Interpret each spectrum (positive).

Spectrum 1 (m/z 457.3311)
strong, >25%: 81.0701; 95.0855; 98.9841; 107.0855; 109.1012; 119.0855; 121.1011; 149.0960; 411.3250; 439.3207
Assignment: Ion C29H45O4+, likely [M+H]+ of C29H44O4; structure open. Retention 6.4 min.
Fragment ions: 81.0701 = C6H9+; 95.0855 = C7H11+; 107.0855 = C8H11+; 109.1012 = C8H13+; 119.0855 = C9H11+; 149.0960 = C10H13O+; 411.3250 = C28H43O2+; 439.3207 = C29H43O3+
Ranked candidates for C29H44O4 [M+H]+: 30-Norhederagenin, C=C1CCC2(C(=O)O)CCC3(C)C(=CCC4C5(C)CCC(O)C(C)(CO)C5CCC43C)C2C1 0.11; CC(C)=CCCC1=C2C(CC3(C)C2CC(O)C2C4(C)CCC(O)C(C)C4CCC23C)OC1=O 0.04; something else 0.85

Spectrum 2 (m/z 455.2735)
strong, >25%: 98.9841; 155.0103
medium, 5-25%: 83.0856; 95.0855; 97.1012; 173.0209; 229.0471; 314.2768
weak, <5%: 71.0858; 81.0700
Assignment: Small ions: 97.1012 C7H13+, 95.0855 C7H11+, 83.0856 C6H11+. No formula scored well. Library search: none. Retention 6.5 min.

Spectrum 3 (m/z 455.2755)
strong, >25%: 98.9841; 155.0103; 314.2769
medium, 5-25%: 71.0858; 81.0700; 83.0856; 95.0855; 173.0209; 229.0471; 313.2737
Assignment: A weak lead: LPG O-15:1, C21H43O8P, [M+H]+. A better scan would help confirm this. Retention 6.3 min.
Fragment ions: 71.0858 = C5H11+; 81.0700 = C6H9+; 83.0856 = C6H11+; 95.0855 = C7H11+; 98.9841 = H4O4P+; 155.0103 = C3H8O5P+; 173.0209 = C3H10O6P+; 229.0471 = C6H14O7P+; 313.2737 = C19H37O3+

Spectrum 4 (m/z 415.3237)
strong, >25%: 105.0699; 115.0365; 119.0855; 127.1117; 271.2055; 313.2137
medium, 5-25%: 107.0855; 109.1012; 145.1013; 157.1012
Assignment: Small ions: 157.1012 C12H13+, 145.1013 C11H13+, 127.1117 C8H15O+, 119.0855 C9H11+, 109.1012 C8H13+, 107.0855 C8H11+, 105.0699 C8H9+. No formula scored well. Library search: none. Retention 7.0 min.

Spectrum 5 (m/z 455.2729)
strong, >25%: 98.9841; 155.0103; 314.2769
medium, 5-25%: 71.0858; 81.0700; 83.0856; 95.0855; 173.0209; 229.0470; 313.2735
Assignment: Small ions: 95.0855 C7H11+, 83.0856 C6H11+, 81.0700 C6H9+, 71.0858 C5H11+. No formula scored well. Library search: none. Retention 6.4 min.

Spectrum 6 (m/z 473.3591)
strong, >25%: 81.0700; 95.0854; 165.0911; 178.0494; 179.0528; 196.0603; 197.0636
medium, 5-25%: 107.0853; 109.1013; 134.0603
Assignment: Small ions: 165.0911 C10H13O2+, 109.1013 C8H13+, 107.0853 C8H11+, 95.0854 C7H11+, 81.0700 C6H9+. No formula scored well. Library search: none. Retention 6.5 min.

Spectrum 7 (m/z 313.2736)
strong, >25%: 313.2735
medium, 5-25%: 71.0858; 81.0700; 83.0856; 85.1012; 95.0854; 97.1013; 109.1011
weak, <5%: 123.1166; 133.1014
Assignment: Small ions: 109.1011 C8H13+, 97.1013 C7H13+, 95.0854 C7H11+, 85.1012 C6H13+, 83.0856 C6H11+, 81.0700 C6H9+, 71.0858 C5H11+. No formula scored well. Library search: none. Retention 6.9 min.

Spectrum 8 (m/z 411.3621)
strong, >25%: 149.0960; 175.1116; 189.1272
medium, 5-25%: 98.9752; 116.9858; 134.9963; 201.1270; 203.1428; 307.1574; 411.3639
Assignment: Small ions: 149.0960 C10H13O+. Candidate ion formulas, none certain: C29H47O+ (65% of fragment height). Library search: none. Retention 6.5 min.

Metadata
Organisms in the study include: Homo sapiens, Solanum lycopersicum
Instrument: Q Exactive
Method: C18 chromatography, positive mode, Q Exactive
Group: mixture percent fecal 1_fecal 2_tomato_serum: 100_0_0_0
Extract: 70/30 methanol/water, SPE
Material: human fecal extract
Data set: Gradient benchmark dataset for ordination methods (q-Orbitrap data only)
Tags: non-targeted LC-MS/MS, metabolomics, Benchmarking dataset, Gradient benchmarking dataset
